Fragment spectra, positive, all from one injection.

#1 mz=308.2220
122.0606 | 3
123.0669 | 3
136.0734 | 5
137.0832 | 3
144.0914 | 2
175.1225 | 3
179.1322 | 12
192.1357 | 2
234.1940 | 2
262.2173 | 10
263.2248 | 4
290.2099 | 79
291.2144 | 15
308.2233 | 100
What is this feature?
Tentative composition C18H30NO3+. The call may need more than this one scan. tR 4.0 min.

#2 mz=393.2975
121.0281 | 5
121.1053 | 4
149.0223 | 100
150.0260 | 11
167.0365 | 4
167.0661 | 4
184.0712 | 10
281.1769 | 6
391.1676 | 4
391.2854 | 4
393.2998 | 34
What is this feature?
Tentative composition C22H42NaO4+. The call may need more than this one scan. tR 8.1 min.

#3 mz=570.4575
133.0859 | 100 C6H13O3+
135.1009 | 3
177.1125 | 48 C8H17O4+
178.1158 | 7
184.0745 | 7
195.1226 | 4
221.1336 | 9
239.1516 | 9
265.1648 | 6 C12H25O6+
283.1825 | 10
327.2003 | 8 C14H31O8+
371.2276 | 44 C16H35O9+
372.2252 | 9
531.2606 | 8
What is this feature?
Likely formula C29H60O9 ([M+NH4]+, ion C29H64NO9+). Likely class: Organooxygen compounds. Confidence 0.89. tR 6.8 min.
Possible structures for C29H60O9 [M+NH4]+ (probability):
  CCCCCCCCCCCC(C)OCCOCCOCCOCCOCCOCCOCCOCCO (0.27)
  CCCCCCCCCCCCCOCCOCCOCCOCCOCCOCCOCCOCCO (0.18)
  not listed (0.55)

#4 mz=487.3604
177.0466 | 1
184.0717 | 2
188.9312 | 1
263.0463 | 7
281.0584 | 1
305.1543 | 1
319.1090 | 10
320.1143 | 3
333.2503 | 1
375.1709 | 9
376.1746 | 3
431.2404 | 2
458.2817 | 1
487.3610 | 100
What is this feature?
Tentative composition C25H52NaO7+. This ion alone may not settle the call. tR 6.8 min.

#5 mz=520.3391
104.1079 | 12 C5H14NO+
125.0008 | 4
146.9829 | 14
184.0732 | 100 C5H15NO4P+
185.0746 | 3
186.0780 | 1
258.1091 | 3
313.2717 | 10
314.2809 | 4
337.2721 | 2
459.2479 | 5
460.2537 | 2
502.3271 | 3
520.3408 | 7 C26H51NO7P+ (precursor)
Best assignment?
A weak lead: LPC 18:2, C26H50NO7P, [M+H]+. Confidence 0.54. tR 5.7 min.

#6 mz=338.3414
95.0861 | 34 C7H11+
97.1021 | 40 C7H13+
100.0755 | 37 C5H10NO+
107.0856 | 29 C8H11+
109.1025 | 41
111.0807 | 34 C7H11O+
111.1166 | 41 C8H15+
114.0916 | 59 C6H12NO+
121.1012 | 50 C9H13+
135.1176 | 100 C10H15+
149.1333 | 47 C11H17+
303.3040 | 48 C22H39+ (loss of H2O + NH3)
321.3148 | 46 C22H41O+ (loss of NH3)
338.3414 | 54 C22H44NO+ (precursor)
Identity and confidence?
Likely formula C22H43NO ([M+H]+, ion C22H44NO+). Likely class: Fatty Acyls. Confidence 0.96. tR 8.2 min.

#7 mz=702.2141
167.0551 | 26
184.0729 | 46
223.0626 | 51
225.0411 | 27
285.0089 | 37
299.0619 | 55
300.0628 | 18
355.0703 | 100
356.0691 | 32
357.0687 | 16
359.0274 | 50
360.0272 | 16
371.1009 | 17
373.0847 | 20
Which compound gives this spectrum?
Reads as siloxane background ion. Confidence 0.95. tR 8.5 min.

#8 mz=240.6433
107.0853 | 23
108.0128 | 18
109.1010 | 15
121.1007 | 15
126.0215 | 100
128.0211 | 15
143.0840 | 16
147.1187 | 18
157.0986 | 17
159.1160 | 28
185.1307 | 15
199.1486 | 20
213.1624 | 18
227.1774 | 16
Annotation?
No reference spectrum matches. Formula: undetermined. tR 4.3 min.

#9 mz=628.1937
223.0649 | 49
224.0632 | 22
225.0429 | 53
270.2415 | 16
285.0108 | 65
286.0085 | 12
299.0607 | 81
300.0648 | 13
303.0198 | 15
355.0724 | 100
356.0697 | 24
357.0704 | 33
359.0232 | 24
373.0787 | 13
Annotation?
Reads as siloxane background ion. Confidence 0.95. tR 8.1 min.

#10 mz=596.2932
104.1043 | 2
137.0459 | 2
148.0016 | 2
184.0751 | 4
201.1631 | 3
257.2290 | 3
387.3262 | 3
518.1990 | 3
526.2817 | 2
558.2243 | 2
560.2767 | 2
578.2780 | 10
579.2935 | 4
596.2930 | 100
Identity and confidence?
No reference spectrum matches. Formula: undetermined. Low-mass fragments fit 137.0459 C5H5N4O+. tR 4.8 min.

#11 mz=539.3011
145.1047 | 3
147.1146 | 3
159.1158 | 3
175.1470 | 3
184.0736 | 14 C9H12O4+•
201.1627 | 5
215.1785 | 4 C16H23+
441.3345 | 44 C27H46NaO3+ (loss of H2O4S)
442.3368 | 20
443.3370 | 3
459.3442 | 100 C27H48NaO4+ (loss of SO3)
460.3447 | 26
461.3506 | 2
506.3298 | 9
What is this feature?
Likely formula C27H48O7S ([M+Na]+, ion C27H48NaO7S+). Confidence 0.84. tR 5.3 min.

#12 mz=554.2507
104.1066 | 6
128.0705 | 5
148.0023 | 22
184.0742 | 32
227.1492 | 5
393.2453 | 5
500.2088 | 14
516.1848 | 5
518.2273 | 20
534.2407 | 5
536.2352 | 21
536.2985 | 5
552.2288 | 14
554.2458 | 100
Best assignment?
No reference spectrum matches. Formula: undetermined. Low-mass fragments fit 128.0705 C6H10NO2+, 104.1066 C5H14NO+. tR 3.9 min.

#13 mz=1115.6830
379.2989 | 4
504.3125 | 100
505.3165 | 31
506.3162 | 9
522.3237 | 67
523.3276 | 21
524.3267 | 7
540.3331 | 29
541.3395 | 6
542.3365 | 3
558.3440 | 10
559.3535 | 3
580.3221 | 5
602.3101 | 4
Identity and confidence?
The ion is C58H103N2O14S2+. tR 4.8 min.

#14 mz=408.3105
159.1172 | 21 C12H15+
185.1316 | 20 C14H17+
199.1475 | 41 C15H19+
209.1331 | 43 C16H17+
211.1488 | 26 C16H19+
213.1620 | 50
223.1461 | 19
227.1426 | 59
227.1797 | 29
319.2414 | 52 C24H31+ (loss of H11NO4)
337.2522 | 100 C24H33O+ (loss of H9NO3)
338.2560 | 30
354.2781 | 95 C24H36NO+ (loss of 3 H2O)
355.2811 | 19
Which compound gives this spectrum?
Likely formula C24H41NO4 ([M+H]+, ion C24H42NO4+). Confidence 0.90. tR 4.5 min.
Possible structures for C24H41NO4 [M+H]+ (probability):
  CC(CCC(N)=O)C1CCC2C3C(O)CC4CC(O)CCC4(C)C3CC(O)C12C (0.45)
  CC(CCC(=O)O)C1CCC2C3C(O)CC4CC(N)CCC4(C)C3CC(O)C12C (0.05)
  not listed (0.50)

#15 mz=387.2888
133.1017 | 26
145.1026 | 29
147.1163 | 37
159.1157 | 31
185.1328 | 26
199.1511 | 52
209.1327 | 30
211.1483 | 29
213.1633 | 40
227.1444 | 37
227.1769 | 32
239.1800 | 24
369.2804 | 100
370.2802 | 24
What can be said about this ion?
The ion is C25H39O3+. tR 5.5 min.

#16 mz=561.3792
141.0161 | 11
147.1164 | 9 C11H15+
159.1174 | 9 C12H15+
173.1319 | 10 C13H17+
187.1475 | 9 C14H19+
213.1641 | 14 C16H21+
227.1815 | 7
241.1938 | 14
253.1954 | 16 C19H25+
254.2034 | 46 C19H26+•
255.2107 | 100 C19H27+
256.2150 | 19
367.3357 | 72 C27H43+
368.3385 | 24
What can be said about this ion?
Tentative composition C33H53O7+. Confidence 0.66. tR 5.6 min.
Possible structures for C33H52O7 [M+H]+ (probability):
  Vitamin D3 glucosiduronate, C=C1CCC(OC2OC(C(=O)O)C(O)C(O)C2O)CC1=CC=C1CCCC2(C)C1CCC2C(C)CCCC(C)C (0.35)
  not listed (0.65)

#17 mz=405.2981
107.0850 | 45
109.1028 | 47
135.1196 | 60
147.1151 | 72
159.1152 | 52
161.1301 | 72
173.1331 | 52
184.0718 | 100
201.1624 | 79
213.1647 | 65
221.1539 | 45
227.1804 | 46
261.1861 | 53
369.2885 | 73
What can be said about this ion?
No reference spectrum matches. Formula: undetermined. Low-mass fragments fit 173.1331 C13H17+, 107.0850 C8H11+. tR 6.1 min.

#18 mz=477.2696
137.0450 | 15
151.1130 | 8
153.0425 | 25 C7H7NO3+•
177.1240 | 7 C7H17N2O3+
234.1243 | 18 C12H16N3O2+
275.1978 | 8
289.1342 | 8
307.2277 | 10 C19H31O3+
399.2407 | 16
417.2505 | 14 C22H33N4O4+ (loss of C2H4O2)
427.2330 | 26 C23H31N4O4+ (loss of CH6O2)
445.2420 | 100
446.2538 | 19 C23H34N4O5+•
477.2740 | 11 C24H37N4O6+ (precursor)
Identity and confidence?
Tentative composition C24H37N4O6+. Confidence 0.67. tR 4.9 min.

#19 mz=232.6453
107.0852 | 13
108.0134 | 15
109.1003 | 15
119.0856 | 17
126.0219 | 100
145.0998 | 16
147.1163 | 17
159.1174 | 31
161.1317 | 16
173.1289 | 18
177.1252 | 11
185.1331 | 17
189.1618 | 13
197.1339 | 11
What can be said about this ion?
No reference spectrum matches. Formula: undetermined. tR 4.6 min.

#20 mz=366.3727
102.0913 | 1
135.1170 | 2
144.1323 | 1
284.2947 | 100 C18H38NO+ (loss of C6H10)
285.2999 | 19
286.3002 | 2
366.3734 | 19 C24H48NO+ (precursor)
Identity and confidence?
[M+H]+ of C24H47NO; probably N-cyclohexyloctadecanamide, CCCCCCCCCCCCCCCCCC(=O)NC1CCCCC1 or a near isomer. Likely class: Fatty Acyls. Confidence 0.77. tR 8.5 min.
Possible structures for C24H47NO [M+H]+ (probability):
  N-cyclohexyloctadecanamide, CCCCCCCCCCCCCCCCCC(=O)NC1CCCCC1 (0.77)
  not listed (0.23)

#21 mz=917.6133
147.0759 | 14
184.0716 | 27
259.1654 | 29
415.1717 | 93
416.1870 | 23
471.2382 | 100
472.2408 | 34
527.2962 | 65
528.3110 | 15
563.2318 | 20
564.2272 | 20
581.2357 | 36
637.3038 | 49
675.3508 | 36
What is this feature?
Tentative composition C56H85O10+. A better scan would help confirm this. tR 8.6 min.

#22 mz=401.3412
95.0869 | 15
109.1021 | 10 C8H13+
135.1173 | 8 C10H15+
147.1172 | 8 C11H15+
157.1024 | 10
159.1171 | 14 C12H15+
163.1119 | 8 C11H15O+
173.1329 | 7 C13H17+
175.1122 | 23 C12H15O+
247.2414 | 7 C18H31+
365.3209 | 19 C27H41+ (loss of 2 H2O)
383.3312 | 31 C27H43O+ (loss of H2O)
384.3337 | 9
401.3416 | 100 C27H45O2+ (precursor)
What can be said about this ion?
Likely formula C27H44O2 ([M+H]+, ion C27H45O2+). Likely class: Steroids and steroid derivatives. Confidence 0.89. tR 8.0 min.
Possible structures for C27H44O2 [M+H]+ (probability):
  CC(C)CCCC(C)C1CCC2C3CC(O)C4=CC(=O)CCC4(C)C3CCC12C (0.15)
  CC(C)CCCC(C)C1CCC2C3CCC45OC4C(=O)CCC5(C)C3CCC12C (0.08)
  CC(C)CCCC(C)C1CCC2C3C(O)CC4=CCC(=O)CC4(C)C3CCC12C (0.07)
  not listed (0.70)

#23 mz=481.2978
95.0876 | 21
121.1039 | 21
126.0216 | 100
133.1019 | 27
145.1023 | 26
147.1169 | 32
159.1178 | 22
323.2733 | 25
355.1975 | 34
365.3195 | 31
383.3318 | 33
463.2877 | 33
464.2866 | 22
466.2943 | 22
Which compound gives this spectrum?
Tentative composition C27H45O5S+. A better scan would help confirm this. tR 5.2 min.

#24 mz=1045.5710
335.2379 | 10 C24H31O+
411.2546 | 16 C26H35O4+
460.2529 | 32
461.2602 | 7
478.2574 | 40
479.2650 | 9
496.2741 | 48
497.2748 | 11
498.2740 | 12 C22H44NO9S+
514.2830 | 47 C26H44NO7S+
515.2875 | 14
532.2933 | 25
536.2667 | 100
537.2639 | 21
Identity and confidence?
Tentative composition C52H89N2O15S2+. This ion alone may not settle the call. Confidence 0.69. tR 3.9 min.

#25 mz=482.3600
98.9842 | 2
104.1076 | 71 C5H14NO+
105.1103 | 3
124.9997 | 21 C2H6O4P+
184.0734 | 100 C5H15NO4P+
185.0771 | 4
308.2951 | 5
482.3590 | 24 C24H53NO6P+ (precursor)
Annotation?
Likely the lipid LPC O-16:0 (C24H52NO6P, [M+H]+). Confidence 0.89. tR 6.0 min.

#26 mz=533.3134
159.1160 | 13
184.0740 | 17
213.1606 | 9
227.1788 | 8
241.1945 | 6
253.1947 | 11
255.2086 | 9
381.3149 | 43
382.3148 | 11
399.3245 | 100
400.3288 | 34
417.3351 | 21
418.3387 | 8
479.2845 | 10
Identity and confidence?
The ion is C27H49O8S+. A better scan would help confirm this. Some main peaks are unassigned, so the spectrum may be mixed. tR 4.7 min.

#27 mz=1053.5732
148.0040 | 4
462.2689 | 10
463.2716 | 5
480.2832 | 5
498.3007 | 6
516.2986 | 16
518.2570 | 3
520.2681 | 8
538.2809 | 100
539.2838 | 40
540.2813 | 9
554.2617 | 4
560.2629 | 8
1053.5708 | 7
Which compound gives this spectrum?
The ion is C52H90N2NaO14S2+. Some main peaks are unassigned, so the spectrum may be mixed. tR 4.2 min.

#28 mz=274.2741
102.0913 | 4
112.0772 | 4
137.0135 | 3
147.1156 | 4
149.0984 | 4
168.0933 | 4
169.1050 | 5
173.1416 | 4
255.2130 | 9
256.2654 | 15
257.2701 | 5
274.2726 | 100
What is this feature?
Tentative composition C16H36NO2+. tR 4.8 min.

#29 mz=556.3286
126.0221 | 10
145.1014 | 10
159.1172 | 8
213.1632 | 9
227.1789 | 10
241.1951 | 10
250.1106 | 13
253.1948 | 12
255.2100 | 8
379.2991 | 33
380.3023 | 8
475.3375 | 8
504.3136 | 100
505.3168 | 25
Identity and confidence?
The ion is C29H50NO7S+. tR 4.7 min.

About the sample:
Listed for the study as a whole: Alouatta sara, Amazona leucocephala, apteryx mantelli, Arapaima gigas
Mass spectrometer: maXis
Method: Kinetex Polar C18, qTOF maXis, positive mode
Extract: methanol, 6x diluted
Project: FB-IIN-GNPS Bile acids animal extracts 88 pos
MassIVE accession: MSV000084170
